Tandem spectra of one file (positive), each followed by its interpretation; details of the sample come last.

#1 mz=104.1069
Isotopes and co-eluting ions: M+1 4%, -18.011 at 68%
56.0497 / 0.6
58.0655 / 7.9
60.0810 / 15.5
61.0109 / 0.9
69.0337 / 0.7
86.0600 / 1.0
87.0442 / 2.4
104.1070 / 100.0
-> Neutral losses: C2H6O to 58.0655. Fragment formulas: 60.0810 C3H10N+, 58.0655 C3H8N+. Tentatively Choline, C[N+](C)(C)CCO or a related isomer (C5H14NO, [M]+). tR 510 s. CE 40.
Chance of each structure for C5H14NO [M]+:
- Choline, C[N+](C)(C)CCO, p=47%
- something else, p=53%

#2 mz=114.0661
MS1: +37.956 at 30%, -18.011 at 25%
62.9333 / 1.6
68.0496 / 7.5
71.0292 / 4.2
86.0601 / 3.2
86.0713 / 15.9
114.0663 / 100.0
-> Neutral losses: CO to 86.0713. Composition C4H8N3O+; not identified further. tR 513 s. CE 40.

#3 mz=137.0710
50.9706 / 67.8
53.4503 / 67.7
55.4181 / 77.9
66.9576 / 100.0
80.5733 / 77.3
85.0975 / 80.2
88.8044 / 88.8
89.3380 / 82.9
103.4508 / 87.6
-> Composition C7H9N2O+; not identified further. Some main peaks are unassigned, so the spectrum may be mixed. The spectrum may be mixed. tR 518 s. CE 40.

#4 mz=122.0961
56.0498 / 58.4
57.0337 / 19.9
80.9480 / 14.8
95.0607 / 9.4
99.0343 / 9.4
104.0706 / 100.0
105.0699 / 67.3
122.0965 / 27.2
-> Neutral losses: NH3 to 105.0699. Composition C8H12N+; not identified further. The spectrum may be mixed. tR 520 s. CE 40.

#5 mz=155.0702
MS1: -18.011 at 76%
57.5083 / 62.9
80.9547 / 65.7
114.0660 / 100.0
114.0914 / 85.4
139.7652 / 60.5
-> Tentative composition C8H11O3+. Some main peaks are unassigned, so the spectrum may be mixed. tR 521 s. CE 40.

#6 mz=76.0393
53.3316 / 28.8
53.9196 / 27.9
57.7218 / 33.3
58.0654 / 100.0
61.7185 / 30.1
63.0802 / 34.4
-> Composition C2H6NO2+; not identified further. Some main peaks are unassigned, so the spectrum may be mixed. tR 523 s. CE 40.

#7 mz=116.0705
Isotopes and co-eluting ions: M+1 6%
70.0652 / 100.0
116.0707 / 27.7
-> Neutral losses: CH2O2 to 70.0652. Likely formula C5H9NO2 ([M+H]+, ion C5H10NO2+). A better scan would help confirm this. tR 524 s. CE 40.
Chance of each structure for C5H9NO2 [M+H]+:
- Proline, O=C(O)C1CCCN1, p=31%
- Allylglycine, C=CCC(N)C(=O)O, p=5%
- something else, p=64%

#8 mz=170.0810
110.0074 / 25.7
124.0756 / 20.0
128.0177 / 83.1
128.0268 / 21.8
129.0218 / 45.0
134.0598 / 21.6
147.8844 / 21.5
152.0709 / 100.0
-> Neutral losses: H2O to 152.0709. Fragments: 152.0709 C8H10NO2+, 134.0598 C8H8NO+, 124.0756 C7H10NO+. [M+H]+ of C8H11NO3; best candidate, uncertain: pyridoxine, Cc1ncc(CO)c(CO)c1O. Some main peaks are unassigned, so the spectrum may be mixed. The spectrum may be mixed. tR 525 s. CE 40.

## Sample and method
Sample origin: Mus musculus
Acquired on: Thermo Q Exactive Plus Orbitrap
Study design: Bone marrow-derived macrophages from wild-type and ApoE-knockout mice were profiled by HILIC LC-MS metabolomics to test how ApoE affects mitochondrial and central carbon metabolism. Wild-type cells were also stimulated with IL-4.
This injection: time: 16 hours; treatment: IL-4; dose: 20 ng/mL; genotype: wild type; material: bone marrow-derived macrophages
Dataset: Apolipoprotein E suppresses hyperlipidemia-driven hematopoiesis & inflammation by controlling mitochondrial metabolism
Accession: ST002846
